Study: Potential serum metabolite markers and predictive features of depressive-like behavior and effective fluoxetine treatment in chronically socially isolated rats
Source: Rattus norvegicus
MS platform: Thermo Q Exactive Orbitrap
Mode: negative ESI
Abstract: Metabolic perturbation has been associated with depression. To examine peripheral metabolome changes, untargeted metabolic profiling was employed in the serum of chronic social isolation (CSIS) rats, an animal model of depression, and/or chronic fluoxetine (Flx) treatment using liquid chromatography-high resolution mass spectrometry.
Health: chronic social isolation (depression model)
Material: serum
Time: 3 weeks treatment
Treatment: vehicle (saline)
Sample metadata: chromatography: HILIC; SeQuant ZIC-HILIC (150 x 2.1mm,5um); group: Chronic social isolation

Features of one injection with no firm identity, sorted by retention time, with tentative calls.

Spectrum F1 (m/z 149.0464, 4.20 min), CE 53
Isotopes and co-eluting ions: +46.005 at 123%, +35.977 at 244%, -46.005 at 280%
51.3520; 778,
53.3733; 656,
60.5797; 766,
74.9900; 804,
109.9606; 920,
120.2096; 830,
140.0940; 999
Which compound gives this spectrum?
Best ion formula, uncertain: C6H5N4O-. Much of the strong signal is not assigned to this ion.

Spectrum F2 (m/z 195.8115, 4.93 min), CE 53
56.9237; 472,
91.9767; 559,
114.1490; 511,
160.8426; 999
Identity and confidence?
Reads as inorganic or metal-containing ion.

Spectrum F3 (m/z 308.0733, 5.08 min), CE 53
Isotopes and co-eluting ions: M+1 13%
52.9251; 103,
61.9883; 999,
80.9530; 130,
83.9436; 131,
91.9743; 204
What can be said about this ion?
Candidate ion formulas, none certain: C9H14N3O9- 0.18; C15H12F2NO4- 0.14.

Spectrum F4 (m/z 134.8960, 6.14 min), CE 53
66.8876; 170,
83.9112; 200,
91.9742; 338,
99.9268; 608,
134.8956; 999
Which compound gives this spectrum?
Reads as inorganic or metal-containing ion.

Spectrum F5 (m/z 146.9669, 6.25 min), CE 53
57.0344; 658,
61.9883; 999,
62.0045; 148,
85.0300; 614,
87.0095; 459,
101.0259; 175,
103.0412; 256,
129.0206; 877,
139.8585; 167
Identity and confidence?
Not annotated. The spectrum may be mixed.

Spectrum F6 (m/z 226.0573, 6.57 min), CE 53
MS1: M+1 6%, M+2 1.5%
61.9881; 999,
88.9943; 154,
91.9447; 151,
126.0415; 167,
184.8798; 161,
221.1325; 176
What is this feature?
Not annotated.

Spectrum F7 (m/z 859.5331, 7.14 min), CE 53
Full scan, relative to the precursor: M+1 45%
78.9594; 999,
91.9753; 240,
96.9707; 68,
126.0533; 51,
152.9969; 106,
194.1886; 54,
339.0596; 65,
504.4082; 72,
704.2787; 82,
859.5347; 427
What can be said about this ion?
Best ion formula, uncertain: C45H80O13P-.
Peak formulas, by exact mass: 78.9594 O3P-; 96.9707 H2O4P-; 152.9969 C3H6O5P-; 859.5347 C45H80O13P- precursor

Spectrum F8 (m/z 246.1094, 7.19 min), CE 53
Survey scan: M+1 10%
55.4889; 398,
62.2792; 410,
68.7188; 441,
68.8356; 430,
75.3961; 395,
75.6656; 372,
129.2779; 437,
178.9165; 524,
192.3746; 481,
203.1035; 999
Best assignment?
Best ion formula, uncertain: C9H16N3O5-. Much of the strong signal is not assigned to this ion.

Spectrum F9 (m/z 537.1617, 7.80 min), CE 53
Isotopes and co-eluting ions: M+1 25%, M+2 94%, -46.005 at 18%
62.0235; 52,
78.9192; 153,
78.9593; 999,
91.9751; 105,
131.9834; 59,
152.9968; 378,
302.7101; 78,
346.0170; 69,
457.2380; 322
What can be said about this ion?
Candidate ion formulas, none certain: C23H39BrO7P- 0.09.

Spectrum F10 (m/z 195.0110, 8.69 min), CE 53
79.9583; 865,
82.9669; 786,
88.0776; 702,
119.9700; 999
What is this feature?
Reads as inorganic or metal-containing ion.

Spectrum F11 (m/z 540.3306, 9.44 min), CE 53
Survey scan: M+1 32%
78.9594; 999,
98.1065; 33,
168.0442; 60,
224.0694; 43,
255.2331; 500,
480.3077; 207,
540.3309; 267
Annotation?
Probably LPC 16:0, C24H50NO7P, as [M+HCOO]-.
Peak formulas, by exact mass: 78.9594 O3P-; 168.0442 C4H11NO4P-; 224.0694 C7H15NO5P-; 255.2331 C16H31O2-; 540.3309 C25H51NO9P- precursor

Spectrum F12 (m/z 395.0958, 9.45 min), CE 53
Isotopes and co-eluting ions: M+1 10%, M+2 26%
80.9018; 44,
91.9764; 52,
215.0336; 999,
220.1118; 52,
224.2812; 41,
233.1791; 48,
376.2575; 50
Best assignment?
Neutral losses: C6H12O6 to 215.0336.

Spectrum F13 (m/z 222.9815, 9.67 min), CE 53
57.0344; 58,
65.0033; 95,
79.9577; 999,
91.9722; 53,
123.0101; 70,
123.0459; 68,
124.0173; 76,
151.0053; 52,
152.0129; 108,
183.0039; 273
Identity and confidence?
No confident match or formula.

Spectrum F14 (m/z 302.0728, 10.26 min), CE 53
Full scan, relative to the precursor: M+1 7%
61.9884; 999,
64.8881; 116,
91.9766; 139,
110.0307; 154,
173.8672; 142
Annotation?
Candidate ion formulas, none certain: C8H16NO11- 0.23.

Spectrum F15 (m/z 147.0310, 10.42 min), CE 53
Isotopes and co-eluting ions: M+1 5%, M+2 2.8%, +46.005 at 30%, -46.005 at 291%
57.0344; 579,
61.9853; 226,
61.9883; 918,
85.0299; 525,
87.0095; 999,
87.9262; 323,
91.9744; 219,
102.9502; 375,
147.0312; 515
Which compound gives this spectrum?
Neutral losses: C2H4O2 to 87.0095.

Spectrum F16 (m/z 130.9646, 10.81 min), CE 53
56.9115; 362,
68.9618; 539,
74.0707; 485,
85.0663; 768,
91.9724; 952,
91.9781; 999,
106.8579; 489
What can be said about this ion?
Reads as inorganic or metal-containing ion. The spectrum may be mixed.

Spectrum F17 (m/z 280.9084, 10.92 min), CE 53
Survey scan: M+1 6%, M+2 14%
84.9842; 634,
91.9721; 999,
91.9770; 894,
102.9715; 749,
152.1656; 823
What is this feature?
Reads as inorganic or metal-containing ion.

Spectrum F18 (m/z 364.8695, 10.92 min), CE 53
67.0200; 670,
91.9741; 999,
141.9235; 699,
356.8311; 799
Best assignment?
Reads as inorganic or metal-containing ion.

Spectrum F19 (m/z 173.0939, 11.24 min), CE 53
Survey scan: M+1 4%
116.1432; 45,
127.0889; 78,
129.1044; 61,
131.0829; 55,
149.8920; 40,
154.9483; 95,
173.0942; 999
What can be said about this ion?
Best ion formula, uncertain: C7H13N2O3-.
Peak formulas, by exact mass: 127.0889 C6H11N2O- (CH2O2 lost); 129.1044 C6H13N2O- (CO2 lost); 131.0829 C5H11N2O2- (C2H2O lost); 173.0942 C7H13N2O3- precursor

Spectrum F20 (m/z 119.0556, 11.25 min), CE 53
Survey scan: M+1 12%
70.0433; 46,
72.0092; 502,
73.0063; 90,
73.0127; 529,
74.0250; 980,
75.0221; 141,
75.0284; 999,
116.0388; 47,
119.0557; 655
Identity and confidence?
Not annotated.

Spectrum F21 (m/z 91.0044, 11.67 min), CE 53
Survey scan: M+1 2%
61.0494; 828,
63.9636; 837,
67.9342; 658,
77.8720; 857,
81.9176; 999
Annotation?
Reads as inorganic or metal-containing ion.

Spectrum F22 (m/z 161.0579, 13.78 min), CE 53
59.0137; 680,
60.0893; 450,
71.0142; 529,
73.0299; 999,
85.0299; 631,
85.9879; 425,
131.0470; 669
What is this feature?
Best ion formula, uncertain: C5H9N2O4-. The spectrum may be mixed.
Peak formulas, by exact mass: 59.0137 C2H3O2-; 71.0142 C3H3O2- (C2H6N2O2 lost); 73.0299 C3H5O2- (C2H4N2O2 lost); 85.0299 C4H5O2- (CH4N2O2 lost); 85.9879 C2NO3- (C3H9NO lost); 131.0470 C4H7N2O3- (CH2O lost)

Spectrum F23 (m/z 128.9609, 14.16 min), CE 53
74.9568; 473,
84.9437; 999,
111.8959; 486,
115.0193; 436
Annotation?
Reads as inorganic or metal-containing ion. The spectrum may be mixed.

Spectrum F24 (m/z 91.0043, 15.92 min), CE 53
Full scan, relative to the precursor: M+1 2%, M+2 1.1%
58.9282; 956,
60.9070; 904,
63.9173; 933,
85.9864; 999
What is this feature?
Reads as inorganic or metal-containing ion.

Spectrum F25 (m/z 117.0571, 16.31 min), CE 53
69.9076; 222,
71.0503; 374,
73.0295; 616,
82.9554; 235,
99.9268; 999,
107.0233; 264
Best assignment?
No annotation. The spectrum may be mixed.

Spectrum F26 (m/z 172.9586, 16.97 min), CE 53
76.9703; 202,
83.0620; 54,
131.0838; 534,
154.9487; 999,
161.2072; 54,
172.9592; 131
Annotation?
Neutral losses: H2O to 154.9487. The spectrum may be mixed.

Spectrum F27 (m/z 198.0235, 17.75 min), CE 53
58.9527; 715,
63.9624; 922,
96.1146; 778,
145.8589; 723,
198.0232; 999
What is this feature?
Reads as inorganic or metal-containing ion.

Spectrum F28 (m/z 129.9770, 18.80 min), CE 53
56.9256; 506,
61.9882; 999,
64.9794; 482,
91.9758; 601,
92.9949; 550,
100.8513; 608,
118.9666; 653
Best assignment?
Reads as inorganic or metal-containing ion. The spectrum may be mixed.

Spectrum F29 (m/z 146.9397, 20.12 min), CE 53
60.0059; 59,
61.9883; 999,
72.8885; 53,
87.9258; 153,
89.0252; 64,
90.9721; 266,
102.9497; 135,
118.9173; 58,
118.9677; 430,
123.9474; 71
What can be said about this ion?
No confident match or formula. The spectrum may be mixed.

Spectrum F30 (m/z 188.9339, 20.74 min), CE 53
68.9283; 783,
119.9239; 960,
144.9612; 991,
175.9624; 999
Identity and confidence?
Reads as inorganic or metal-containing ion. The spectrum may be mixed.

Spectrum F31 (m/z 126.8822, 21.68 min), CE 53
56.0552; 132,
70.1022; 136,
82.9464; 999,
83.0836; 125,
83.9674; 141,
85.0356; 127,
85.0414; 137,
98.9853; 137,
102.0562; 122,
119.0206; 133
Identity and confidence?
Unknown. The spectrum may be mixed.

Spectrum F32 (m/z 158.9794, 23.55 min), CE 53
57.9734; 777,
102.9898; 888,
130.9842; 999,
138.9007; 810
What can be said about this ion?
Reads as inorganic or metal-containing ion. The spectrum may be mixed.

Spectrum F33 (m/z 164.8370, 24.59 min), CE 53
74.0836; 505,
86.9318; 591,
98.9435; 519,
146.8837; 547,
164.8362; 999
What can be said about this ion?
Reads as inorganic or metal-containing ion.

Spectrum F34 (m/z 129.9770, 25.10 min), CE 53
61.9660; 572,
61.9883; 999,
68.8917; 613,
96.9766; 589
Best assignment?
Reads as inorganic or metal-containing ion. The spectrum may be mixed.
